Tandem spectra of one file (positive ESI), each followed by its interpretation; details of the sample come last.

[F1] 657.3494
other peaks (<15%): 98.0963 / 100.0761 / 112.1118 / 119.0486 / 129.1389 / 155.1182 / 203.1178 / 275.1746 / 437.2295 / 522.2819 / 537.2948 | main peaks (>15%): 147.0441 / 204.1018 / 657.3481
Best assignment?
Tentative composition C34H49N4O9+. RT = 1.7 min.
Peak assignments: 98.0963 C6H12N+ | 112.1118 C7H14N+ | 119.0486 C8H7O+ | 129.1389 C7H17N2+ | 147.0441 C9H7O2+ | 155.1182 C8H15N2O+ | 203.1178 C12H15N2O+ | 204.1018 C12H14NO2+ | 275.1746 C16H23N2O2+ | 522.2819 C26H40N3O8+ | 657.3481 C34H49N4O9+ (precursor)
Chance of each structure for C34H48N4O9 [M+H]+: O=C1CC(c2ccc(O)cc2)NCCCNCCCCN(C(=O)C=Cc2ccc(OC3OC(CO)C(O)C(O)C3O)cc2)CCCN1 (in silico), p=11% | O=C1CC(c2ccc(OC3OC(CO)C(O)C(O)C3O)cc2)NCCCNCCCCN(C(=O)C=Cc2ccc(O)cc2)CCCN1 (in silico), p=3% | something else, p=86%

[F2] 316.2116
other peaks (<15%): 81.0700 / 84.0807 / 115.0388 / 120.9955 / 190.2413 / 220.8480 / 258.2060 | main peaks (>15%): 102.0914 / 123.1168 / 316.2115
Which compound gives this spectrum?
Ion C16H30NO5+, likely [M+H]+ of C16H29NO5; structure open. Class: Fatty Acyls. RT = 1.9 min.
Peak assignments: 102.0914 C5H12NO+ | 115.0388 C5H7O3+ | 123.1168 C9H15+ | 316.2115 C16H30NO5+ (precursor)
Chance of each structure for C16H29NO5 [M+H]+: COC(=O)CCC(=O)OCCN1C(C)(C)CC(O)CC1(C)C, p=11% | CC1(C)CC(OC(=O)CCCC(=O)O)CC(C)(C)N1CCO (in silico), p=3% | COC(=O)CCC(=O)OC1CC(C)(C)N(CCO)C(C)(C)C1 (in silico), p=3% | something else, p=83%

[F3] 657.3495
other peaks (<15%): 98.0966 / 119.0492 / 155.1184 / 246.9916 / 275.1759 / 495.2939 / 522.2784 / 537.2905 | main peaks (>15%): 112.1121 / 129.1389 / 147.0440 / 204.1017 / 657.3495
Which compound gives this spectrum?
Tentative composition C34H49N4O9+. RT = 1.4 min.
Peak assignments: 98.0966 C6H12N+ | 112.1121 C7H14N+ | 119.0492 C8H7O+ | 129.1389 C7H17N2+ | 147.0440 C9H7O2+ | 155.1184 C8H15N2O+ | 204.1017 C12H14NO2+ | 275.1759 C16H23N2O2+ | 495.2939 C27H43O8+ | 522.2784 C26H40N3O8+ | 537.2905 C26H41N4O8+ | 657.3495 C34H49N4O9+ (precursor)
Chance of each structure for C34H48N4O9 [M+H]+: O=C1CC(c2ccc(O)cc2)NCCCNCCCCN(C(=O)C=Cc2ccc(OC3OC(CO)C(O)C(O)C3O)cc2)CCCN1 (in silico), p=11% | O=C1CC(c2ccc(OC3OC(CO)C(O)C(O)C3O)cc2)NCCCNCCCCN(C(=O)C=Cc2ccc(O)cc2)CCCN1 (in silico), p=3% | something else, p=86%

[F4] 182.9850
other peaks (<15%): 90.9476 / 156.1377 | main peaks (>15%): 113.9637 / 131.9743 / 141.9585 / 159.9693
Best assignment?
Reads as inorganic or metal-containing ion. RT = 1.4 min

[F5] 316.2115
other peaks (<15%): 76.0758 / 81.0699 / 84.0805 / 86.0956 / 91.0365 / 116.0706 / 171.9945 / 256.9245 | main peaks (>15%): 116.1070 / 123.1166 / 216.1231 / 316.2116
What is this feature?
[M+H]+ of C16H29NO5; best candidate, uncertain: COC(=O)CCC(=O)OCCN1C(C)(C)CC(O)CC1(C)C. RT = 1.6 min.
Peak assignments: 76.0758 C3H10NO+ | 81.0699 C6H9+ | 84.0805 C5H10N+ | 86.0956 C5H12N+ | 116.0706 C5H10NO2+ | 116.1070 C6H14NO+ | 123.1166 C9H15+ | 216.1231 C10H18NO4+ | 316.2116 C16H30NO5+ (precursor)
Chance of each structure for C16H29NO5 [M+H]+: COC(=O)CCC(=O)OCCN1C(C)(C)CC(O)CC1(C)C, p=60% | C=C(CC(=O)OC)OOCCN1C(C)(C)CC(O)CC1(C)C, p=7% | COC(=O)CCC(=O)OCCN1C(C)(C)CCC(O)C1(C)C, p=3% | something else, p=30%

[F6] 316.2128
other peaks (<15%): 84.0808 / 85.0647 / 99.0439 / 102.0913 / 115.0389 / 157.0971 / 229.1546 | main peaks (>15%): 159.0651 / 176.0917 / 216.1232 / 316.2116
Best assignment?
[M+H]+ of C16H29NO5; best candidate, uncertain: COC(=O)CCC(=O)OCCN1C(C)(C)CC(O)CC1(C)C. RT = 1.4 min.
Peak assignments: 84.0808 C5H10N+ | 85.0647 C5H9O+ | 99.0439 C5H7O2+ | 102.0913 C5H12NO+ | 115.0389 C5H7O3+ | 159.0651 C7H11O4+ | 176.0917 C7H14NO4+ | 216.1232 C10H18NO4+ | 316.2116 C16H30NO5+ (precursor)
Chance of each structure for C16H29NO5 [M+H]+: COC(=O)CCC(=O)OCCN1C(C)(C)CC(O)CC1(C)C, p=66% | C=C(CC(=O)OC)OOCCN1C(C)(C)CC(O)CC1(C)C, p=6% | COC(=O)CCC(=O)OCCN1C(C)(C)CCC(O)C1(C)C, p=3% | something else, p=25%

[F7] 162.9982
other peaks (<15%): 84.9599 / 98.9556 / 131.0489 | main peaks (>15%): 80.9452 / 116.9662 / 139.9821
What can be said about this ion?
Reads as inorganic or metal-containing ion. RT = 1.3 min

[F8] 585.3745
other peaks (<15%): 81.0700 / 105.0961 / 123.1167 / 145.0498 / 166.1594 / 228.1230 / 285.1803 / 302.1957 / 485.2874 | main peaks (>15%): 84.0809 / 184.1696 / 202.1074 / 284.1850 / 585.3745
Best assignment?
Ion C30H53N2O9+, likely [M+H]+ of C30H52N2O9; structure open. This scan alone may not settle the call. RT = 1.8 min.
Peak assignments: 81.0700 C6H9+ | 84.0809 C5H10N+ | 123.1167 C9H15+ | 145.0498 C6H9O4+ | 166.1594 C11H20N+ | 184.1696 C11H22NO+ | 202.1074 C9H16NO4+ | 228.1230 C11H18NO4+ | 284.1850 C15H26NO4+ | 285.1803 C14H25N2O4+ | 302.1957 C15H28NO5+ | 585.3745 C30H53N2O9+ (precursor)
Chance of each structure for C30H52N2O9 [M+H]+: CC1(C)CC(O)CC(C)(C)N1CCOC(=O)CCC(=O)OC1CC(C)(C)N(CCOC(=O)CCC(=O)O)C(C)(C)C1 (in silico), p=12% | something else, p=88%

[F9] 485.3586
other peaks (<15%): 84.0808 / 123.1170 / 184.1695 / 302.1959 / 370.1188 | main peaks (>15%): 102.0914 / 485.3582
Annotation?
[M+H]+ of C26H48N2O6, probably CC1(C)CC(OC(=O)CCC(=O)OC2CC(C)(C)N(CCO)C(C)(C)C2)CC(C)(C)N1CCO. Class: Piperidines. RT = 1.5 min.
Peak assignments: 84.0808 C5H10N+ tetrahydropyridinium (piperidine type) | 102.0914 C5H12NO+ | 123.1170 C9H15+ | 184.1695 C11H22NO+ from *C1CC(C)(C)N(CCO)C(C)(C)C1 | 302.1959 C15H28NO5+ from *OC(=O)CCC(=O)OC1CC(C)(C)N(CCO)C(C)(C)C1 | 485.3582 C26H49N2O6+ (precursor)
Chance of each structure for C26H48N2O6 [M+H]+: CC1(C)CC(OC(=O)CCC(=O)OC2CC(C)(C)N(CCO)C(C)(C)C2)CC(C)(C)N1CCO, p=72% | CCON1C(C)(C)CC(OC(=O)CCC(=O)OC2CC(C)(C)N(OCC)C(C)(C)C2)CC1(C)C, p=4% | something else, p=24%

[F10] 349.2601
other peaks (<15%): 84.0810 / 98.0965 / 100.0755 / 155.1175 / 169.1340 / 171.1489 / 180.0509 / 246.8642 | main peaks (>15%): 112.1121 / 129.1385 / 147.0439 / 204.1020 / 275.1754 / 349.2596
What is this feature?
Tentative composition C19H33N4O2+. RT = 1.6 min.
Peak assignments: 84.0810 C5H10N+ | 98.0965 C6H12N+ | 100.0755 C5H10NO+ | 112.1121 C7H14N+ | 129.1385 C7H17N2+ | 147.0439 C9H7O2+ | 155.1175 C8H15N2O+ | 169.1340 C9H17N2O+ | 171.1489 C9H19N2O+ | 204.1020 C12H14NO2+ | 275.1754 C16H23N2O2+ (loss of C3H10N2) | 349.2596 C19H33N4O2+ (precursor)
Chance of each structure for C19H32N4O2 [M+H]+: 8-(4-hydroxyphenyl)-1,5,9,13-tetrazacycloheptadecan-6-one, OC1=NCCCNCCCCNCCCNC(c2ccc(O)cc2)C1 (in silico), p=9% | 8-(3-hydroxyphenyl)-1,5,9,13-tetrazacycloheptadecan-6-one, O=C1CC(c2cccc(O)c2)NCCCNCCCCNCCCN1, p=4% | NCCCNCCCCNCCCNC(=O)C=Cc1ccc(O)cc1 (in silico), p=3% | something else, p=84%

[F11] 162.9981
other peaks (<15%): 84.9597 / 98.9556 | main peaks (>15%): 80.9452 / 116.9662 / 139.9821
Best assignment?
Reads as inorganic or metal-containing ion. RT = 1.6 min

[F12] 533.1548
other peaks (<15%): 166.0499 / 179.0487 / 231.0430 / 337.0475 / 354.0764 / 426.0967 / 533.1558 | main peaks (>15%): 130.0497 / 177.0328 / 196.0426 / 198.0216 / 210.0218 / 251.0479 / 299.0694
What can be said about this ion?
Ion C20H29N4O11S+, likely [M+H]+ of C20H28N4O11S; structure open. Class: Carboxylic acids and derivatives. RT = 1.3 min.
Peak assignments: 130.0497 C5H8NO3+ | 166.0499 C8H8NO3+ | 196.0426 C9H10NO2S+ | 198.0216 C8H8NO3S+ | 210.0218 C9H8NO3S+ | 299.0694 C12H15N2O5S+ | 426.0967 C17H20N3O8S+ | 533.1558 C20H29N4O11S+ (precursor)

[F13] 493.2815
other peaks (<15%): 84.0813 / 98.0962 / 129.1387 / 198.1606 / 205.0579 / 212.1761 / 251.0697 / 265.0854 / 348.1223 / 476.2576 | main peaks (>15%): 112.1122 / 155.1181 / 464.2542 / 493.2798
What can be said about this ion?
Tentatively O=C1C2c3cc(ccc3OC2c2ccc(O)cc2)C2CC(O)=NCCCN1CCCCNCCCN2 or a related isomer (C28H36N4O4, [M+H]+). RT = 1.4 min.
Peak assignments: 84.0813 C5H10N+ | 98.0962 C6H12N+ | 112.1122 C7H14N+ | 129.1387 C7H17N2+ | 155.1181 C8H15N2O+ | 198.1606 C10H20N3O+ | 212.1761 C11H22N3O+ | 251.0697 C16H11O3+ | 265.0854 C17H13O3+ | 348.1223 C21H18NO4+ | 464.2542 C27H34N3O4+ (loss of CH3N) | 493.2798 C28H37N4O4+ (precursor)
Chance of each structure for C28H36N4O4 [M+H]+: O=C1C2c3cc(ccc3OC2c2ccc(O)cc2)C2CC(O)=NCCCN1CCCCNCCCN2, p=42% | O=C1CC2NCCCNCCCCN(CCCN1)C(=O)C1c3c(cccc32)OC1c1ccc(O)cc1, p=13% | O=C1CC2NCCCNCCCCN(CCCN1)C(=O)C=Cc1ccc(O)c(c1)Oc1ccc2cc1, p=6% | something else, p=39%

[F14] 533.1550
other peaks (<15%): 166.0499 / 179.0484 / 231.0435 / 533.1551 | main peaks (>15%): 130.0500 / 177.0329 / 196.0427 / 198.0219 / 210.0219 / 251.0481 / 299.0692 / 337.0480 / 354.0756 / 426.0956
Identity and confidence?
Ion C20H29N4O11S+, likely [M+H]+ of C20H28N4O11S; structure open. Class: Carboxylic acids and derivatives. RT = 1.4 min.
Peak assignments: 130.0500 C5H8NO3+ | 166.0499 C8H8NO3+ | 196.0427 C9H10NO2S+ | 198.0219 C8H8NO3S+ | 210.0219 C9H8NO3S+ | 299.0692 C12H15N2O5S+ | 337.0480 C14H13N2O6S+ | 354.0756 C14H16N3O6S+ | 426.0956 C17H20N3O8S+ | 533.1551 C20H29N4O11S+ (precursor)

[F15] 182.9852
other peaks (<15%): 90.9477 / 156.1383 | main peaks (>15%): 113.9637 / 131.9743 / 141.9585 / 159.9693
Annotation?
Reads as inorganic or metal-containing ion. RT = 1.5 min

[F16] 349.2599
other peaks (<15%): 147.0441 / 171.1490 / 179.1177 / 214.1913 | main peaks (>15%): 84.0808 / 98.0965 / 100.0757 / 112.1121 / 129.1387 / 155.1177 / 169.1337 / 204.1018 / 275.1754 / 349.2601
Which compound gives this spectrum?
Tentative composition C19H33N4O2+. RT = 1.8 min.
Peak assignments: 84.0808 C5H10N+ | 98.0965 C6H12N+ | 100.0757 C5H10NO+ | 112.1121 C7H14N+ | 129.1387 C7H17N2+ | 147.0441 C9H7O2+ | 155.1177 C8H15N2O+ | 169.1337 C9H17N2O+ | 171.1490 C9H19N2O+ | 179.1177 C10H15N2O+ | 204.1018 C12H14NO2+ | 214.1913 C11H24N3O+ | 275.1754 C16H23N2O2+ (loss of C3H10N2) | 349.2601 C19H33N4O2+ (precursor)
Chance of each structure for C19H32N4O2 [M+H]+: 8-(4-hydroxyphenyl)-1,5,9,13-tetrazacycloheptadecan-6-one, OC1=NCCCNCCCCNCCCNC(c2ccc(O)cc2)C1 (in silico), p=9% | 8-(3-hydroxyphenyl)-1,5,9,13-tetrazacycloheptadecan-6-one, O=C1CC(c2cccc(O)c2)NCCCNCCCCNCCCN1, p=4% | NCCCNCCCCNCCCNC(=O)C=Cc1ccc(O)cc1 (in silico), p=3% | something else, p=84%

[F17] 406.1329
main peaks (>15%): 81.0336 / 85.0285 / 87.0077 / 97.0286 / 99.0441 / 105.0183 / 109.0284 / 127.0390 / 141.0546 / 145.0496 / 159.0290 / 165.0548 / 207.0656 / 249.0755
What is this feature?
Ion C16H24NO11+, likely [M+NH4]+ of C16H20O11; structure open. This scan alone may not settle the call. RT = 1.5 min.
Peak assignments: 81.0336 C5H5O+ | 85.0285 C4H5O2+ | 87.0077 C3H3O3+ | 97.0286 C5H5O2+ | 99.0441 C5H7O2+ | 105.0183 C3H5O4+ | 109.0284 C6H5O2+ | 127.0390 C6H7O3+ | 141.0546 C7H9O3+ | 145.0496 C6H9O4+ | 159.0290 C6H7O5+ | 165.0548 C9H9O3+ | 207.0656 C11H11O4+ | 249.0755 C13H13O5+
Chance of each structure for C16H20O11 [M+NH4]+: COc1cc(OC2OC(COC(=O)CC(=O)O)C(O)C(O)C2O)ccc1O (in silico), p=10% | something else, p=90%

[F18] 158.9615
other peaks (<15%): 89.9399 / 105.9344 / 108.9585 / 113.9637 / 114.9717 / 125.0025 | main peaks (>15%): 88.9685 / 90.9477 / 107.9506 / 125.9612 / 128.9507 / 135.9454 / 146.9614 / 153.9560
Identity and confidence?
Reads as inorganic or metal-containing ion. RT = 1.5 min

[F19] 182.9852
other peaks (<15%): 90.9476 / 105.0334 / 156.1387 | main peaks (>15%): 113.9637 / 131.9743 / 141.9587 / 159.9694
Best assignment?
Reads as inorganic or metal-containing ion. RT = 1.3 min

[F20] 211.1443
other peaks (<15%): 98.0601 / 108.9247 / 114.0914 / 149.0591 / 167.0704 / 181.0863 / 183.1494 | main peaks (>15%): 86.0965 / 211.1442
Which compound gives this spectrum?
Tentatively Cyclo(proline-leucine), CC(C)CC1NC(=O)C2CCCN2C1=O or a related isomer (C11H18N2O2, [M+H]+). Class: Carboxylic acids and derivatives. RT = 1.6 min.
Peak assignments: 86.0965 C5H12N+ | 98.0601 C5H8NO+ | 114.0914 C6H12NO+ (loss of C5H7NO) | 183.1494 C10H19N2O+ (loss of CO) | 211.1442 C11H19N2O2+ (precursor)
Chance of each structure for C11H18N2O2 [M+H]+: Cyclo(proline-leucine), CC(C)CC1NC(=O)C2CCCN2C1=O, p=37% | something else, p=63%

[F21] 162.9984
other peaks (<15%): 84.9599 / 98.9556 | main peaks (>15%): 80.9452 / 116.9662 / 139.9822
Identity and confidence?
Reads as inorganic or metal-containing ion. RT = 1.5 min

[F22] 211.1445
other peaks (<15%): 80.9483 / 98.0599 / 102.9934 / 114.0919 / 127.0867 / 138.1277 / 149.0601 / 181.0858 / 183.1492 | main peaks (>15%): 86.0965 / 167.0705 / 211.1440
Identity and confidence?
Tentatively Cyclo(proline-leucine), CC(C)CC1NC(=O)C2CCCN2C1=O or a related isomer (C11H18N2O2, [M+H]+). Class: Carboxylic acids and derivatives. RT = 1.8 min.
Peak assignments: 86.0965 C5H12N+ | 98.0599 C5H8NO+ | 114.0919 C6H12NO+ (loss of C5H7NO) | 127.0867 C6H11N2O+ (loss of C5H8O) | 138.1277 C9H16N+ (loss of C2H3NO2) | 183.1492 C10H19N2O+ (loss of CO) | 211.1440 C11H19N2O2+ (precursor)
Chance of each structure for C11H18N2O2 [M+H]+: Cyclo(proline-leucine), CC(C)CC1NC(=O)C2CCCN2C1=O, p=37% | something else, p=63%

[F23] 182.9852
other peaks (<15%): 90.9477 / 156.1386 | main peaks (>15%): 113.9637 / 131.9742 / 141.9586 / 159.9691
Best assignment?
Reads as inorganic or metal-containing ion. RT = 1.6 min

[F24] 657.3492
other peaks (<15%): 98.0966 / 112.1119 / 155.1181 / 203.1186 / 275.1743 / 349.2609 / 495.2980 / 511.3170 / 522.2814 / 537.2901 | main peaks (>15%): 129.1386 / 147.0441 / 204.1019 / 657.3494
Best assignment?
Tentative composition C34H49N4O9+. RT = 1.5 min.
Peak assignments: 98.0966 C6H12N+ | 112.1119 C7H14N+ | 129.1386 C7H17N2+ | 147.0441 C9H7O2+ | 155.1181 C8H15N2O+ | 204.1019 C12H14NO2+ | 275.1743 C16H23N2O2+ | 349.2609 C19H33N4O2+ | 495.2980 C28H39N4O4+ | 522.2814 C26H40N3O8+ | 537.2901 C26H41N4O8+ | 657.3494 C34H49N4O9+ (precursor)
Chance of each structure for C34H48N4O9 [M+H]+: O=C1CC(c2ccc(O)cc2)NCCCNCCCCN(C(=O)C=Cc2ccc(OC3OC(CO)C(O)C(O)C3O)cc2)CCCN1 (in silico), p=11% | O=C1CC(c2ccc(OC3OC(CO)C(O)C(O)C3O)cc2)NCCCNCCCCN(C(=O)C=Cc2ccc(O)cc2)CCCN1 (in silico), p=3% | something else, p=86%

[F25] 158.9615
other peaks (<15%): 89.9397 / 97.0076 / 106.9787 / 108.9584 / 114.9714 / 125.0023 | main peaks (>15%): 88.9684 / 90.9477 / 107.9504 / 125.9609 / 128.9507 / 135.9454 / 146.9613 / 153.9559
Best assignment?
Reads as inorganic or metal-containing ion. RT = 1.3 min

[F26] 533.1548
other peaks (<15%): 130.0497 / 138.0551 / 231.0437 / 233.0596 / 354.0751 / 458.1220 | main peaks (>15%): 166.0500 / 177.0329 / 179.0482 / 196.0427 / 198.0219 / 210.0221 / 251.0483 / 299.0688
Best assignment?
Ion C20H29N4O11S+, likely [M+H]+ of C20H28N4O11S; structure open. Class: Carboxylic acids and derivatives. RT = 1.6 min.
Peak assignments: 130.0497 C5H8NO3+ | 138.0551 C7H8NO2+ | 166.0500 C8H8NO3+ | 196.0427 C9H10NO2S+ | 198.0219 C8H8NO3S+ | 210.0221 C9H8NO3S+ | 299.0688 C12H15N2O5S+ | 354.0751 C14H16N3O6S+ | 458.1220 C18H24N3O9S+ (loss of C2H5NO2)

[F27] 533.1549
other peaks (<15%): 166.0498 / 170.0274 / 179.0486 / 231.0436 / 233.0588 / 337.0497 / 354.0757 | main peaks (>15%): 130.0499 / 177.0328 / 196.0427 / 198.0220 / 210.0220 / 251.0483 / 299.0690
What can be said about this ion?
Ion C20H29N4O11S+, likely [M+H]+ of C20H28N4O11S; structure open. Class: Carboxylic acids and derivatives. RT = 1.2 min.
Peak assignments: 130.0499 C5H8NO3+ | 166.0498 C8H8NO3+ | 170.0274 C7H8NO2S+ | 196.0427 C9H10NO2S+ | 198.0220 C8H8NO3S+ | 210.0220 C9H8NO3S+ | 299.0690 C12H15N2O5S+ | 354.0757 C14H16N3O6S+

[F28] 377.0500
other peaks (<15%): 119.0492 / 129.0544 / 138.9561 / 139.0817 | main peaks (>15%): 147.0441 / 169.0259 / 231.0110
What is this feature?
[M+Na]+ of C15H14O10; best candidate, uncertain: O=C(O)CC(O)(C(=O)O)C(OC(=O)C=Cc1ccc(O)cc1)C(=O)O. RT = 1.8 min.
Peak assignments: 129.0544 C6H9O3+ | 147.0441 C9H7O2+ | 169.0259 C9H6NaO2+ | 231.0110 C6H8NaO8+
Chance of each structure for C15H14O10 [M+Na]+: O=C(O)CC(O)(C(=O)O)C(OC(=O)C=Cc1ccc(O)cc1)C(=O)O, p=60% | something else, p=40%

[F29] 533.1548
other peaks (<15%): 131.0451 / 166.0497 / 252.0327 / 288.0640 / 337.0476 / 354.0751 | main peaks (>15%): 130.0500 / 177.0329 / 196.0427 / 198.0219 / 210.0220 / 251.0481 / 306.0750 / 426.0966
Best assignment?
Ion C20H29N4O11S+, likely [M+H]+ of C20H28N4O11S; structure open. Class: Carboxylic acids and derivatives. RT = 1.8 min.
Peak assignments: 130.0500 C5H8NO3+ | 131.0451 C4H7N2O3+ | 166.0497 C8H8NO3+ | 196.0427 C9H10NO2S+ | 198.0219 C8H8NO3S+ | 210.0220 C9H8NO3S+ | 252.0327 C11H10NO4S+ | 288.0640 C10H14N3O5S+ | 337.0476 C14H13N2O6S+ | 354.0751 C14H16N3O6S+ | 426.0966 C17H20N3O8S+

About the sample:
Organism: Zea mays
Acquired on: Q-Exactive
Preparation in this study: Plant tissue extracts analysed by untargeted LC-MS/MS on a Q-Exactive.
Run details: time: time point T4; material: root; treatment: uninoculated control
Dataset: Corn Time Laps II
